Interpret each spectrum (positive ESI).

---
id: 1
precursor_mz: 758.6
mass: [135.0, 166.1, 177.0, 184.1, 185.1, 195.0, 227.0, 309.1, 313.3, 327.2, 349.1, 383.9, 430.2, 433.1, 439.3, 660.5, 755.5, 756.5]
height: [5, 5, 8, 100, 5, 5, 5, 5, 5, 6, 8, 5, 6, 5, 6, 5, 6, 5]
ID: Ion formula probably C43H85NO7P+. Retention time: 8.2 min.

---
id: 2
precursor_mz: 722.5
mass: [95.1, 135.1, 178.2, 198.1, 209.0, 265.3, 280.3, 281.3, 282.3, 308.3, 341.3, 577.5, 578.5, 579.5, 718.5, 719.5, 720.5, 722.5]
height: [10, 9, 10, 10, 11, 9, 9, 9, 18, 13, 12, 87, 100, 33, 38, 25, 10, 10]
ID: Ion formula probably C38H77NO9P+. Retention time: 10.0 min.

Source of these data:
Organism or sample type: Pseudomonas
Acquired on: maXis
Preparation in this study: Bacterial cultures extracted with ethyl acetate or methanol; LC-MS on a maXis qTOF.
Study design: Pseudomonas isolates from human cystic fibrosis lungs were cultured and extracted with ethyl acetate or methanol for metabolomics. Controls are solvent or medium blanks. The design compares extraction solvents across isolates.
Extract: methanol
Project: Pseudomonas Isolates HumanLung CF
